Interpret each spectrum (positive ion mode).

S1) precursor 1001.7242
- abundant, >25%: 69.069 [C5H9+] / 81.069 [C6H9+] / 335.218 / 353.226 / 354.232 / 672.481 / 689.488 / 703.473 / 704.474 / 1001.730 [C57H102NaO12+ precursor]
What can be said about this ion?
Best ion formula, uncertain: C57H102NaO12+. Retention time: 197 s.

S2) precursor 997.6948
- abundant, >25%: 93.068 / 95.087 [C7H11+] / 335.217 / 349.196 / 685.459 / 700.437
- less abundant, 5-25%: 81.070 [C6H9+] / 350.199 / 671.473 / 699.444
Which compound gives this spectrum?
Best ion formula, uncertain: C57H98NaO12+. A better scan would help confirm this. Confidence 0.71. Retention time: 198 s.

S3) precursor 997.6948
- abundant, >25%: 335.217 [C18H32NaO4+] / 685.461 / 686.465
- less abundant, 5-25%: 67.055 [C5H7+] / 69.069 [C5H9+] / 81.070 [C6H9+] / 95.084 / 375.246 [C21H36NaO4+] / 687.470 / 997.693 [C57H98NaO12+ precursor]
What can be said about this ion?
Best ion formula, uncertain: C57H98NaO12+. Retention time: 195 s.

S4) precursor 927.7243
- abundant, >25%: 335.217 [C18H32NaO4+]
- less abundant, 5-25%: 55.055 [C4H7+] / 69.070 [C5H9+] / 81.068 / 93.070 [C7H9+] / 95.086 [C7H11+] / 121.100 [C9H13+] / 336.221 / 629.474 / 671.481 [C39H68NaO7+]
Identity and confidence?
Best ion formula, uncertain: C55H100NaO9+. Retention time: 199 s.

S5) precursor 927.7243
- abundant, >25%: 55.054 [C4H7+] / 57.069 [C4H9+] / 69.070 [C5H9+] / 81.069 [C6H9+] / 83.086 [C6H11+] / 95.084 / 335.217
- less abundant, 5-25%: 71.087 [C5H11+] / 97.100 [C7H13+] / 336.223
Which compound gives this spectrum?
Best ion formula, uncertain: C55H100NaO9+. Retention time: 200 s.

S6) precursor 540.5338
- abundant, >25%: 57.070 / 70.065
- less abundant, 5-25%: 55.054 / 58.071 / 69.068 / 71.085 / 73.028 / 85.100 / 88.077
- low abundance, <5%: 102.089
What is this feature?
Ranked ion formulas (unconfirmed): C34H70NO3+, score 0.79. Top candidate: [M+H]+ of C34H69NO3. Under C34H70NO3+: fragments: 88.077 C4H10NO+, 85.100 C6H13+, 73.028 C3H5O2+, 71.085 C5H11+, 70.065 C4H8N+, 69.068 C5H9+, 57.070 C4H9+, 55.054 C4H7+. Retention time: 200 s.

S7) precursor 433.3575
- abundant, >25%: 143.059 [C9H7N2+] / 194.093 / 204.079 [C15H10N+] / 205.084 / 206.095 [C15H12N+] / 208.099 / 221.106 [C15H13N2+]
- less abundant, 5-25%: 128.049 [C9H6N+] / 207.094 / 209.102
What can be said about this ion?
C30H45N2+; most likely C30H44N2 as [M+H]+. No structure assigned. Confidence 0.88. Retention time: 199 s.

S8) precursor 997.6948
- abundant, >25%: 335.219 / 685.464 / 686.466
- less abundant, 5-25%: 55.055 [C4H7+] / 67.054 [C5H7+] / 85.100 [C6H13+] / 95.084 / 336.223 / 375.244 / 687.463
Best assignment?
Best ion formula, uncertain: C57H98NaO12+. Retention time: 195 s.

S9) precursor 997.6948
- abundant, >25%: 69.069 [C5H9+] / 335.218 / 685.465 / 686.468
- less abundant, 5-25%: 67.054 [C5H7+] / 79.054 [C6H7+] / 81.070 [C6H9+] / 93.069 / 336.219 / 687.467
What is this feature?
Best ion formula, uncertain: C57H98NaO12+. Retention time: 196 s.

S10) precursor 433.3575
- abundant, >25%: 143.059 [C9H7N2+] / 204.079 [C15H10N+] / 205.085 / 207.092 [C14H11N2+] / 208.098 / 221.108 [C15H13N2+] / 222.109
- less abundant, 5-25%: 180.078 / 206.093 / 209.104
What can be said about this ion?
C30H45N2+; most likely C30H44N2 as [M+H]+. No structure assigned. Confidence 0.87. Retention time: 198 s.

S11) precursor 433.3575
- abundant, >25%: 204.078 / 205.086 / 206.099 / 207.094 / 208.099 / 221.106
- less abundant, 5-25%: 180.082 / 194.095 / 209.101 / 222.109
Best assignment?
Not annotated. Retention time: 197 s.

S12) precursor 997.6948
- abundant, >25%: 335.217 [C18H32NaO4+] / 336.220 / 685.463 / 686.467
- less abundant, 5-25%: 55.053 [C4H7+] / 81.069 / 93.071 [C7H9+] / 95.086 [C7H11+] / 375.250 / 997.692 [C57H98NaO12+ precursor]
Identity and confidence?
Best ion formula, uncertain: C57H98NaO12+. Retention time: 196 s.

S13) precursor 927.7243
- abundant, >25%: 57.070 [C4H9+] / 81.069 / 85.103 / 95.085 [C7H11+] / 335.218 / 336.222 / 629.462 / 671.473
- less abundant, 5-25%: 67.054 [C5H7+] / 133.100 [C10H13+]
Identity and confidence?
Best ion formula, uncertain: C55H100NaO9+. Retention time: 199 s.

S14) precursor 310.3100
- abundant, >25%: 55.054 [C4H7+] / 57.070 [C4H9+] / 70.066 [C4H8N+] / 72.080 [C4H10N+] / 98.060 [C5H8NO+] / 126.087
- less abundant, 5-25%: 55.017 [C3H3O+] / 56.059 / 67.054 [C5H7+] / 98.098 [C6H12N+]
Identity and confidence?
Tentatively 1-Hexadecanoylpyrrolidine, CCCCCCCCCCCCCCCC(=O)N1CCCC1 or a related isomer (C20H39NO, [M+H]+). Confidence 0.69. Retention time: 198 s.
Ranked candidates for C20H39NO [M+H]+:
  1-Hexadecanoylpyrrolidine, CCCCCCCCCCCCCCCC(=O)N1CCCC1, p=69%
  none of these, p=31%

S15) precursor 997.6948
- abundant, >25%: 55.054 [C4H7+] / 67.053 / 69.068 [C5H9+] / 109.100 [C8H13+] / 335.217 [C18H32NaO4+] / 349.197 / 671.489 / 672.479 / 685.456 [C37H65O11+] / 699.442
Which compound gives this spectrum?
C57H98NaO12+; most likely C57H98O12 as [M+Na]+. No structure assigned. Likely class: Glycerolipids. Confidence 0.91. Retention time: 198 s.

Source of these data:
Sample origin: Antarctic bacteria
MS platform: Agilent QTOF
Medium: CGA
Data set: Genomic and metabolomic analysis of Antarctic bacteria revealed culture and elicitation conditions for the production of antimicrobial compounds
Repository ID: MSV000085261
